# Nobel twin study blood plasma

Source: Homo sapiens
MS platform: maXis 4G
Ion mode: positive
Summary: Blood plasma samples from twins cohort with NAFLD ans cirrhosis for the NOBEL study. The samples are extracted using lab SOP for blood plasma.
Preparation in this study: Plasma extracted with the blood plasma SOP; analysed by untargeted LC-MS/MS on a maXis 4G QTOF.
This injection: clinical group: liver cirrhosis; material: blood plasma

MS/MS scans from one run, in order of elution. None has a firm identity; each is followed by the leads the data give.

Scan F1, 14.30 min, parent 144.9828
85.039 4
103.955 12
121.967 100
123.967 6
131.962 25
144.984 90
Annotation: Reads as inorganic or metal-containing ion. Estimated probability 0.80.

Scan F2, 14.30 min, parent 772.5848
86.097 7 C5H12N+
125.002 9
146.983 5
184.074 100 C5H15NO4P+
185.077 11
768.580 6
769.592 9
772.586 21 C43H83NO8P+ precursor
Annotation: C43H83NO8P+; most likely C43H82NO8P as [M+H]+. No structure assigned. Class: Glycerophospholipids. A better scan would help confirm this. Estimated probability 0.92.

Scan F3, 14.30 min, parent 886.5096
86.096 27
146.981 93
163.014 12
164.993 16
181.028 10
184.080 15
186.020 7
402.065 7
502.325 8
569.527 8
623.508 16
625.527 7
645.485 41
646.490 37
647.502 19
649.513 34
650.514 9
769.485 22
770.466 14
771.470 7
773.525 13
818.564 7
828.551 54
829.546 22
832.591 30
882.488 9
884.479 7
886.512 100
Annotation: Low-mass fragments fit 86.096 C5H12N+. Possible markers: 86.096 (leucine or isoleucine immonium). No confident formula. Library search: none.

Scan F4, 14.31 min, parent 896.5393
86.097 18 C5H12N+
146.981 63 C3HNO6+•
184.075 10
267.859 8
293.980 9
623.507 25 C41H67O4+
624.504 15
627.541 14
645.485 70
646.499 17
647.484 13
649.509 22
650.519 11
726.588 9
769.495 13
770.474 10
778.527 15
828.479 9 C44H72NNaO10P+
828.555 100
829.560 71 C48H80NO8P+•
830.554 13
832.582 61
833.573 16
834.579 9
890.506 9
892.543 25
893.552 14
896.542 50 C49H80NNaO10P+ precursor
Annotation: Tentative composition C49H80NNaO10P+. This ion alone may not settle the call. Estimated probability 0.60.

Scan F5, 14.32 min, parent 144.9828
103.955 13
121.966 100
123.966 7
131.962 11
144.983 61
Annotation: Reads as inorganic or metal-containing ion. Estimated probability 0.80.

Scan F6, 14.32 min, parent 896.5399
146.983 61 C2H5NaO4P+
150.106 8
184.074 10
275.974 12
449.298 7
513.236 11
542.483 9
624.519 10
628.532 9
645.486 40
646.493 32
649.513 32
650.525 21
725.571 11
769.483 18
773.523 18
778.541 15
779.549 9
780.549 7
828.550 100
829.551 33
830.561 21
832.588 46
833.587 14
892.579 9
893.558 12
894.595 9
896.545 18 C49H80NNaO10P+ precursor
Annotation: Tentative composition C49H80NNaO10P+. This ion alone may not settle the call. Estimated probability 0.64.

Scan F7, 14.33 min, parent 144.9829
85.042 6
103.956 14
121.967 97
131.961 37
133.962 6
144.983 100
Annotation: Reads as inorganic or metal-containing ion. Estimated probability 0.80.

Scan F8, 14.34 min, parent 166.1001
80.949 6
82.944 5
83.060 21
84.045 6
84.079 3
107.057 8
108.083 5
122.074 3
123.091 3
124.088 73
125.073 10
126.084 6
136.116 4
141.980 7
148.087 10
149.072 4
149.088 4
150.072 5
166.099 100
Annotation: No confident formula. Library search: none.
